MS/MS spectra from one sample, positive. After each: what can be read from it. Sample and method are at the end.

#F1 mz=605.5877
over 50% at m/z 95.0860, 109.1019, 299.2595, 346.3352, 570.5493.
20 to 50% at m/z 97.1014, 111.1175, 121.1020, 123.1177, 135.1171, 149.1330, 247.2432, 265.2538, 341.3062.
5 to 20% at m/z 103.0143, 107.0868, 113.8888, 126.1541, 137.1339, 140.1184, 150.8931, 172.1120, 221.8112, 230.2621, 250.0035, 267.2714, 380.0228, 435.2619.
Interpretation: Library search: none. No formula scored well. Low-mass fragments fit 149.1330 C11H17+, 123.1177 C9H15+, 121.1020 C9H13+, 111.1175 C8H15+, 109.1019 C8H13+, 97.1014 C7H13+, 95.0860 C7H11+. Retention time: 1371 s.

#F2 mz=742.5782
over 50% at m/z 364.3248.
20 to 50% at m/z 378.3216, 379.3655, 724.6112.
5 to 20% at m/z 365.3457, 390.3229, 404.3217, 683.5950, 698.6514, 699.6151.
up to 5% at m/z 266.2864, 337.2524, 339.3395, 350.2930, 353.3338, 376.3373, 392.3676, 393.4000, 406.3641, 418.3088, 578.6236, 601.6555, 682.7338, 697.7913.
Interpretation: Composition C42H81NO7P+; not identified further. Retention time: 1368 s.

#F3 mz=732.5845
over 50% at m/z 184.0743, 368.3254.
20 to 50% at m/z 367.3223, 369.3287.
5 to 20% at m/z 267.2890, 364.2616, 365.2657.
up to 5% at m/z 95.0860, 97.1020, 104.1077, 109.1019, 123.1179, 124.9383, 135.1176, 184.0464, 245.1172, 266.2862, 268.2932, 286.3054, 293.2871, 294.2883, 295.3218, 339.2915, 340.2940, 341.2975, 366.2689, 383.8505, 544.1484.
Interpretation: Tentative composition C41H81NO7P+. The selected precursor is its M+2 isotope peak. Retention time: 1387 s.

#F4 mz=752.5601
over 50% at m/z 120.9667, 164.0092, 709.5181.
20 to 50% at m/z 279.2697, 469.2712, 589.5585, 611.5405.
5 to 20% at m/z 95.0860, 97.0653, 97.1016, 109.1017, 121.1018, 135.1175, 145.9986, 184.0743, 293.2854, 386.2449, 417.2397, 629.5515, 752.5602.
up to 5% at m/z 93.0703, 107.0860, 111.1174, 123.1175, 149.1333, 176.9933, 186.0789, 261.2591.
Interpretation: Tentative composition C41H80NNaO7P+. Class: Glycerophospholipids. This scan alone may not settle the call. Retention time: 1387 s.
Peak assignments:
- m/z 95.0860 C7H11+
- m/z 97.0653 C6H9O+
- m/z 97.1016 C7H13+
- m/z 107.0860 C8H11+
- m/z 109.1017 C8H13+
- m/z 121.1018 C9H13+
- m/z 123.1175 C9H15+
- m/z 135.1175 C10H15+
- m/z 145.9986 C2H6NNaO3P+
- m/z 149.1333 C11H17+
- m/z 164.0092 C2H8NNaO4P+
- m/z 261.2591 C19H33+
- m/z 279.2697 C19H35O+
- m/z 293.2854 C20H37O+
- m/z 386.2449 C18H38NNaO4P+
- m/z 417.2397 C19H39NaO6P+
- m/z 469.2712 C23H43NaO6P+
- m/z 611.5405 C39H72NaO3+
- m/z 629.5515 C39H74NaO4+
- m/z 709.5181 C39H75NaO7P+ (C2H5N lost)
- m/z 752.5602 C41H80NNaO7P+ (precursor)

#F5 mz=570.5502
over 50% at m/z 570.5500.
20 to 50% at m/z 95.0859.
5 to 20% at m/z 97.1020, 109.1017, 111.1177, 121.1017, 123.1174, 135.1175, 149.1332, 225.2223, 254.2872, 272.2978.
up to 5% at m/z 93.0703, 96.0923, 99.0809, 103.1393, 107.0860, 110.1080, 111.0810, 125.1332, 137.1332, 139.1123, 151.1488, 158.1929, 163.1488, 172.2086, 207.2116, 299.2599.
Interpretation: Tentative composition C35H72NO4+. This scan alone may not settle the call. Retention time: 1372 s.
Peak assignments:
- m/z 93.0703 C7H9+
- m/z 95.0859 C7H11+
- m/z 97.1020 C7H13+
- m/z 99.0809 C6H11O+
- m/z 107.0860 C8H11+
- m/z 109.1017 C8H13+
- m/z 111.0810 C7H11O+
- m/z 111.1177 C8H15+
- m/z 121.1017 C9H13+
- m/z 123.1174 C9H15+
- m/z 125.1332 C9H17+
- m/z 135.1175 C10H15+
- m/z 137.1332 C10H17+
- m/z 139.1123 C9H15O+
- m/z 149.1332 C11H17+
- m/z 151.1488 C11H19+
- m/z 163.1488 C12H19+
- m/z 207.2116 C15H27+
- m/z 225.2223 C15H29O+
- m/z 299.2599 C18H35O3+
- m/z 570.5500 C35H72NO4+ (precursor)

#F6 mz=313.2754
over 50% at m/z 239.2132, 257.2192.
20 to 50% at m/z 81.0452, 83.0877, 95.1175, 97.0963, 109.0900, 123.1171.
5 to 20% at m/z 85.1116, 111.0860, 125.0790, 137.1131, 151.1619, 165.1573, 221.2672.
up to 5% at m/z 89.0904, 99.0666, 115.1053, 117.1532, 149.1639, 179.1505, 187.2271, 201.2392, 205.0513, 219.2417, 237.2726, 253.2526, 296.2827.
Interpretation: Composition C19H37O3+; not identified further. This scan alone may not settle the call. Some main peaks are unassigned, so the spectrum may be mixed. Retention time: 1364 s.

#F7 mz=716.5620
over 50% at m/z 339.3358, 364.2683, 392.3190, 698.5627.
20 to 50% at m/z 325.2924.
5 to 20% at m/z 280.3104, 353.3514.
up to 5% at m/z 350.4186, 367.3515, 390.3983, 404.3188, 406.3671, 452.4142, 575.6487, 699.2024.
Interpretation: Tentative composition C40H79NO7P+. Some main peaks are unassigned, so the spectrum may be mixed. Retention time: 1358 s.

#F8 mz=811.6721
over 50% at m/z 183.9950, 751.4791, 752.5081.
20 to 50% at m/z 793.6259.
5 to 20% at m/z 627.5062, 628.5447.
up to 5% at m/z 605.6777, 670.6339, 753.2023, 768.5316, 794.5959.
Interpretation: Tentative composition C47H92N2O6P+. This scan alone may not settle the call. Some main peaks are unassigned, so the spectrum may be mixed. Retention time: 1359 s.

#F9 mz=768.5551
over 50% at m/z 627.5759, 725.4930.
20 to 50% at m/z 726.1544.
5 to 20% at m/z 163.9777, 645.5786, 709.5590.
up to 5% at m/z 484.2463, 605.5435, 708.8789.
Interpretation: Tentative composition C41H80NNaO8P+. This scan alone may not settle the call. Retention time: 1350 s.

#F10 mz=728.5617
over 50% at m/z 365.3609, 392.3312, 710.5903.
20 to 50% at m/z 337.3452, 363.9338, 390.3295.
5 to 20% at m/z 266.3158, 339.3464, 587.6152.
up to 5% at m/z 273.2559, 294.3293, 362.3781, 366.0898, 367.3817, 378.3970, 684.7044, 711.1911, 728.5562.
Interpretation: Tentative composition C41H79NO7P+. Retention time: 1346 s.

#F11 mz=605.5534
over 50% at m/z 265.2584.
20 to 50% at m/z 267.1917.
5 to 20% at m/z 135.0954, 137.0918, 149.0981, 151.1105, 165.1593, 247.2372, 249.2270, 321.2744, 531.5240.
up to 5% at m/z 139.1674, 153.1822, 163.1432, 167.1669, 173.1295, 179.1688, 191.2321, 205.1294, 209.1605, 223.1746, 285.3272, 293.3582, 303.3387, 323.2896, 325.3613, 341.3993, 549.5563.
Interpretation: Tentative composition C39H73O4+. Some main peaks are unassigned, so the spectrum may be mixed. Retention time: 1351 s.

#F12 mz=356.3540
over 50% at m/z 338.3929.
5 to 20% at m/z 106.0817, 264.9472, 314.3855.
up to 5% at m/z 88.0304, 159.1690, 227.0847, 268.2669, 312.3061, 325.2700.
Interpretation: Composition C22H46NO2+; not identified further. This scan alone may not settle the call. Some main peaks are unassigned, so the spectrum may be mixed. Retention time: 1377 s.

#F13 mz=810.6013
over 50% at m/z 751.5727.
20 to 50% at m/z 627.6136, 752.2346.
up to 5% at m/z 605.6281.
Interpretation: Tentative composition C44H86NNaO8P+. This scan alone may not settle the call. Some main peaks are unassigned, so the spectrum may be mixed. Retention time: 1343 s.

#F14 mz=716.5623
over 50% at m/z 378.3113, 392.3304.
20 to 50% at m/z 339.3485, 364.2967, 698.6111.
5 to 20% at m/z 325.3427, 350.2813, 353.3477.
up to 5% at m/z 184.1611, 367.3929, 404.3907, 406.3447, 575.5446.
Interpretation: Tentative composition C40H79NO7P+. This scan alone may not settle the call. Retention time: 1367 s.

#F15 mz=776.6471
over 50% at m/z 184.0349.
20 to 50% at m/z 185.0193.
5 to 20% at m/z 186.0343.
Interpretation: Tentative composition C44H89NO7P+. The selected precursor is its M+2 isotope peak. Retention time: 1390 s.

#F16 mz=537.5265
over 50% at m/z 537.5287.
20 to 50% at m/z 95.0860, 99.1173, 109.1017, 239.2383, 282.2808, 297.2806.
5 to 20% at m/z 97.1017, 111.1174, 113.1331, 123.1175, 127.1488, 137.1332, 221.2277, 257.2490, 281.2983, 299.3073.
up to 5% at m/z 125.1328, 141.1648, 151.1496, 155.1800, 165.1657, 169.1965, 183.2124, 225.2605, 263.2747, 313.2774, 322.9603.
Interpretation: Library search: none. Candidate ion formulas, none certain: C35H69O3+ (score 0.80, explains 82%). Top candidate: [M+H]+ of C35H68O3. Under C35H69O3+: main product ions: 297.2806 C19H37O2+, 263.2747 C19H35+, 257.2490 C16H33O2+, 239.2383 C16H31O+, 221.2277 C16H29+, 183.2124 C13H27+, 169.1965 C12H25+, 165.1657 C12H21+, 155.1800 C11H23+, 151.1496 C11H19+, 141.1648 C10H21+, 137.1332 C10H17+, 127.1488 C9H19+, 125.1328 C9H17+, 123.1175 C9H15+, 113.1331 C8H17+, 111.1174 C8H15+, 109.1017 C8H13+, 99.1173 C7H15+, 97.1017 C7H13+, 95.0860 C7H11+. Retention time: 1362 s.

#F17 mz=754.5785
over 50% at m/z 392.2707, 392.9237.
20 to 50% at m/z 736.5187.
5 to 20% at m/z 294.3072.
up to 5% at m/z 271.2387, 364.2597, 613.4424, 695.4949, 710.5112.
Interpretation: Tentative composition C43H81NO7P+. Retention time: 1378 s.

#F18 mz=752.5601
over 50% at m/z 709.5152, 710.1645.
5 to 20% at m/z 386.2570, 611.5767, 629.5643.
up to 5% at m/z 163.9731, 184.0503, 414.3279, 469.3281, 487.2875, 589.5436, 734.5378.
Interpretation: Tentative composition C41H80NNaO7P+. This scan alone may not settle the call. Retention time: 1388 s.

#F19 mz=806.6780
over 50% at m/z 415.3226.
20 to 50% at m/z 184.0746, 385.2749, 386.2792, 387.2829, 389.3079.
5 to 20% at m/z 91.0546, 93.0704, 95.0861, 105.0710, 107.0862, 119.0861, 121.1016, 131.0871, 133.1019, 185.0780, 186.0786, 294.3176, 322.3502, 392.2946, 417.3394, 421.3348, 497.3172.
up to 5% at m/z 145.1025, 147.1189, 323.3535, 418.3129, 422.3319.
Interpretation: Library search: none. No formula scored well. Low-mass fragments fit 133.1019 C10H13+, 121.1016 C9H13+, 119.0861 C9H11+, 107.0862 C8H11+, 105.0710 C8H9+, 95.0861 C7H11+, 93.0704 C7H9+, 91.0546 C7H7+. Retention time: 1380 s.

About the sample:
Organism: Homo sapiens
Acquired on: LTQ Orbitrap Velos
Material: cells
Strain: HEK293T
Treatment: GFP plasmid
Time: 48 h
Data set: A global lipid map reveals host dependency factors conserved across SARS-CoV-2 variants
